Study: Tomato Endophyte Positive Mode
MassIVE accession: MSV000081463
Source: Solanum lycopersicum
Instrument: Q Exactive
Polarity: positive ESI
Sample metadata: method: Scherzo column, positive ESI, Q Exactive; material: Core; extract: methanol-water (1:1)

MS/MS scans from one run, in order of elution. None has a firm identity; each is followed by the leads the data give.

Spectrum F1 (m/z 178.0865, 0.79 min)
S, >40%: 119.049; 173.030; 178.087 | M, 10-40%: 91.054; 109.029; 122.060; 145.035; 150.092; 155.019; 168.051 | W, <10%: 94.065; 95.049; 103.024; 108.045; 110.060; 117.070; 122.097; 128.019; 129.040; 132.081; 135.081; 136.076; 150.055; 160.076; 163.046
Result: Ion formula probably C10H12NO2+.

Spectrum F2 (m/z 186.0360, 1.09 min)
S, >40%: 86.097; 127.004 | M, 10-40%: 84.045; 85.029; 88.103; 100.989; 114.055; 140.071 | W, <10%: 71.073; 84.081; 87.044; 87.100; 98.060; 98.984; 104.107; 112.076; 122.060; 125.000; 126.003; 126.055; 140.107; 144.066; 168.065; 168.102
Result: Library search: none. No confident formula. Fragments with one fitting formula: 114.055 C5H8NO2+, 85.029 C4H5O2+, 84.045 C4H6NO+. Possible markers: 84.045 (glutamate or glutamine fragment).

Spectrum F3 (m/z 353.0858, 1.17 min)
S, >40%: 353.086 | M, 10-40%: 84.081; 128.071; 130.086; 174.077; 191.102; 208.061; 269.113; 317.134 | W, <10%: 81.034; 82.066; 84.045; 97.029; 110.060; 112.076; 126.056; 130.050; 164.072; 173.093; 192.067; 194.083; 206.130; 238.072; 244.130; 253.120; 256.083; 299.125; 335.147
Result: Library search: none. Formula candidates: C10H18N4O8P+ (score 0.11, explains 81%). Fragments with one fitting formula: 130.086 C6H12NO2+, 130.050 C5H8NO3+, 128.071 C6H10NO2+, 126.056 C6H8NO2+, 110.060 C6H8NO+, 97.029 C5H5O2+, 84.081 C5H10N+, 84.045 C4H6NO+, 82.066 C5H8N+, 81.034 C5H5O+. Possible markers: 84.081 (lysine or pipecolate immonium), 84.045 (glutamate or glutamine fragment).

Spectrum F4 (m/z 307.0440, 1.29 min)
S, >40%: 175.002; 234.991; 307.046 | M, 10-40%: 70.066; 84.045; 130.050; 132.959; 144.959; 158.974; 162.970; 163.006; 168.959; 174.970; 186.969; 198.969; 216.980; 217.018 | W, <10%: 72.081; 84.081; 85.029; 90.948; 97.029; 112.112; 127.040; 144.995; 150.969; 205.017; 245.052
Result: Ion formula probably C10H12KN4O5+. This ion alone may not settle the call.

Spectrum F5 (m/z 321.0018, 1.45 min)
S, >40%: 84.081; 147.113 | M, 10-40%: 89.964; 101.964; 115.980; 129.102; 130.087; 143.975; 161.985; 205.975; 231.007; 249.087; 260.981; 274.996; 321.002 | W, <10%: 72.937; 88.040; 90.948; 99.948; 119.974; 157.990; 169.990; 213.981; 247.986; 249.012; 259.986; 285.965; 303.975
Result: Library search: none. No confident formula. Neutral losses: CH2O2 to 274.996, C2H4O2 to 260.981. Fragments with one fitting formula: 88.040 C3H6NO2+, 84.081 C5H10N+. Possible markers: 84.081 (lysine or pipecolate immonium).

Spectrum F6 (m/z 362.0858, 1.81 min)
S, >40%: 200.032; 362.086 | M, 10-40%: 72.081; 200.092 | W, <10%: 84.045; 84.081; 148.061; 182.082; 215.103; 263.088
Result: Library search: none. No confident formula. Neutral losses: C6H10O5 to 200.032. Fragments with one fitting formula: 72.081 C4H10N+.

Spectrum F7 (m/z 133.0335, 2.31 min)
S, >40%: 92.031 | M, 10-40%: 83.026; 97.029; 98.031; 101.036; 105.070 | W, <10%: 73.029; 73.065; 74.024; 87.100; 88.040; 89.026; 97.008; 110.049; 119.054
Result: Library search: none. No confident formula. Fragments with one fitting formula: 73.065 C4H9O+.

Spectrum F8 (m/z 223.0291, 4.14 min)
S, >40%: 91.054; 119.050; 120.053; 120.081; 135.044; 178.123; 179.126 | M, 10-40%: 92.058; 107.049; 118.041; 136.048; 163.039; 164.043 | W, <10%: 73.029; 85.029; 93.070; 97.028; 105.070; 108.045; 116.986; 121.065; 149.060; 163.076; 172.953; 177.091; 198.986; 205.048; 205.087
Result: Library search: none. No confident formula.

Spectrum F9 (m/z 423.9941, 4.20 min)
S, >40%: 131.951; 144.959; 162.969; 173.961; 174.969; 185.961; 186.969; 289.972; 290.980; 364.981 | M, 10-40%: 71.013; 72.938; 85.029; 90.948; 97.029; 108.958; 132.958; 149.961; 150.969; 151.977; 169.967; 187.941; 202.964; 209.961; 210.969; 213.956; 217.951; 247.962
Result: Likely inorganic or metal-containing ion.

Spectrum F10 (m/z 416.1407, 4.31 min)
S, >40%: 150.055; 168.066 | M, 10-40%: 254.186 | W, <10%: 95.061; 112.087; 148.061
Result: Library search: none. No confident formula. Fragments with one fitting formula: 168.066 C8H10NO3+, 95.061 C5H7N2+.

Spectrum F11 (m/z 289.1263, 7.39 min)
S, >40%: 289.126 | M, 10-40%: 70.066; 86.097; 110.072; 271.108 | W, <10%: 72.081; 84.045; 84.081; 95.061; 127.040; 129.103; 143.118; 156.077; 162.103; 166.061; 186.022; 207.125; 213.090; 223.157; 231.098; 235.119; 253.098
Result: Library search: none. No confident formula. Fragments with one fitting formula: 143.118 C7H15N2O+, 129.103 C6H13N2O+, 86.097 C5H12N+, 84.081 C5H10N+, 84.045 C4H6NO+, 72.081 C4H10N+, 70.066 C4H8N+. Possible markers: 86.097 (leucine or isoleucine immonium), 84.081 (lysine or pipecolate immonium), 70.066 (proline immonium).

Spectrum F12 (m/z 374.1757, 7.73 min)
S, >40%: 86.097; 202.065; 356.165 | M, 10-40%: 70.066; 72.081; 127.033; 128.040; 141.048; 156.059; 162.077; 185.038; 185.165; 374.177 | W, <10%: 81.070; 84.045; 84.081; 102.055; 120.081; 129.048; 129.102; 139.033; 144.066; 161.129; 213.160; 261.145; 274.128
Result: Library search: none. Formula candidates: C16H28N3O5S+ (score 0.19, explains 100%). Neutral losses: H2O to 356.165. Fragments with one fitting formula: 144.066 C6H10NO3+, 86.097 C5H12N+, 84.081 C5H10N+, 84.045 C4H6NO+, 72.081 C4H10N+, 70.066 C4H8N+. Possible markers: 86.097 (leucine or isoleucine immonium).

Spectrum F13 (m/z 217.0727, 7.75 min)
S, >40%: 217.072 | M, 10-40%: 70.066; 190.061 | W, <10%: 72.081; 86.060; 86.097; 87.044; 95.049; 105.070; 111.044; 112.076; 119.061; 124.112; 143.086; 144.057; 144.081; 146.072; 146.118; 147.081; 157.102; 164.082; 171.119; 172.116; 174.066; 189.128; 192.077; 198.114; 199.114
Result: Composition C10H9N4O2+; not identified further. This scan alone may not settle the call.

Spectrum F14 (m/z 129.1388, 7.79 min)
S, >40%: 84.045; 112.112 [C7H14N+ (loss of NH3)] | M, 10-40%: 84.081 [C5H10N+ (loss of C2H7N)]; 129.139 [precursor] | W, <10%: 72.081; 83.049; 97.008; 101.060; 111.044
Result: Composition C7H17N2+; not identified further. This scan alone may not settle the call.
Structure candidates for C7H16N2 [M+H]+, most likely first: 3-pyrrolidin-1-ylpropan-1-amine, NCCCN1CCCC1 0.34; other 0.66

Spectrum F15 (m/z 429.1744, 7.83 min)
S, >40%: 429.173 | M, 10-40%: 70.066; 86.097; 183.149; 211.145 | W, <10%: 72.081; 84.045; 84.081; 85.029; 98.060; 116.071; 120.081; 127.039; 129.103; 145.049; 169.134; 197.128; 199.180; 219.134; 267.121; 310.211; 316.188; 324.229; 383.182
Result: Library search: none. Formula candidates: C14H30N4O9P+ (score 0.44, explains 94%). Fragments with one fitting formula: 169.134 C9H17N2O+, 129.103 C6H13N2O+, 120.081 C8H10N+, 116.071 C5H10NO2+, 86.097 C5H12N+, 85.029 C4H5O2+, 84.081 C5H10N+, 72.081 C4H10N+, 70.066 C4H8N+. Possible markers: 86.097 (leucine or isoleucine immonium), 70.066 (proline immonium).

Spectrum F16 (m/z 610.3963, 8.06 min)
S, >40%: 161.133 [C12H17+]; 273.221 [C19H29O+]; 430.332 [C27H44NO3+ (loss of C6H12O6)]; 592.386 [C33H54NO8+ (loss of H2O)]; 610.397 [precursor] | M, 10-40%: 70.066 [C4H8N+]; 85.029 [C4H5O2+]; 100.076 [C5H10NO+]; 147.117 [C11H15+]; 255.211 [C19H27+] | W, <10%: 86.097; 97.029 [C5H5O2+]; 105.070 [C8H9+]; 107.086 [C8H11+]; 119.086; 121.065; 121.101 [C9H13+]; 128.071 [C6H10NO2+]; 133.101; 135.117; 145.101 [C11H13+]; 156.102 [C8H14NO2+]; 159.117 [C12H15+]; 173.133 [C13H17+]; 383.296 [C26H39O2+]; 412.322 [C27H42NO2+ (loss of C6H14O7)]; 424.255 [C19H38NO9+ (loss of C14H18)]; 448.345
Result: Ion C33H56NO9+, likely [M+H]+ of C33H55NO9; structure open. Class: Steroids and steroid derivatives.
Structure candidates for C33H55NO9 [M+H]+, most likely first: CC1C2C(CC3C4CCC5CC(OC6OC(CO)C(O)C(O)C6O)CCC5(C)C4CCC32C)OC12NCC(CO)CC2O (in silico) 0.05; CC1C2C(CC3C4CCC5CC(O)CCC5(C)C4CCC32C)OC12NCC(CO)CC2OC1OC(CO)C(O)C(O)C1O (in silico) 0.05; other 0.90

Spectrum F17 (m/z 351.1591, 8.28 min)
S, >40%: 109.101 [C8H13+]; 116.017 [C4H6NOS+]; 162.022 [C5H8NO3S+ (loss of C9H19NO3)] | M, 10-40%: 127.112 [C8H15O+]; 144.012 [C5H6NO2S+] | W, <10%: 76.022 [C2H6NS+]; 81.070 [C6H9+]; 83.086 [C6H11+]; 86.990 [C3H3OS+]; 334.132 [C14H24NO6S+ (loss of NH3)]
Result: Ion formula probably C14H27N2O6S+.
Structure candidates for C14H26N2O6S [M+H]+, most likely first: CCCCCC(O)C(CC(=O)O)SCC(N)C(=O)NCC(=O)O (in silico) 0.12; other 0.88

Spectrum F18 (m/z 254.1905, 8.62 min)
S, >40%: 254.191 [precursor] | M, 10-40%: 81.034; 91.054 [C7H7+ (loss of C11H17N)]; 129.070 [C10H9+ (loss of C8H15N)]; 188.071 | W, <10%: 79.054 [C6H7+ (loss of C12H17N)]; 81.070 [C6H9+ (loss of C12H15N)]; 105.070 [C8H9+ (loss of C10H15N)]; 106.065 [C7H8N+ (loss of C11H16)]; 108.045; 117.070 [C9H9+ (loss of C9H15N)]; 128.062 [C10H8+•]; 130.066 [C9H8N+ (loss of C9H16)]; 141.070 [C11H9+ (loss of C7H15N)]; 144.081 [C10H10N+ (loss of C8H14)]; 153.070 [C12H9+ (loss of C6H15N)]; 155.086 [C12H11+ (loss of C6H13N)]; 164.071; 165.070; 167.086 [C13H11+ (loss of C5H13N)]; 170.096 [C12H12N+ (loss of C6H12)]; 172.076; 176.071; 181.101 [C14H13+ (loss of C4H11N)]; 206.082; 208.097; 218.082; 236.092
Result: Composition C18H24N+; not identified further.

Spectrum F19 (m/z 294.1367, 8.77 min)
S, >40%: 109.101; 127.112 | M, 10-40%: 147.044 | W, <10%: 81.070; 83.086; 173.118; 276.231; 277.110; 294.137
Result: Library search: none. Formula candidates: C12H24NO5S+ (score 0.78, explains 93%); C15H21ClN3O+ (score 0.21, explains 86%). If right, neutral C12H23NO5S, [M+H]+. Assuming C12H24NO5S+: fragment formulas: 277.110 C12H21O5S+, 147.044 C9H7O2+, 127.112 C8H15O+, 109.101 C8H13+, 83.086 C6H11+, 81.070 C6H9+.
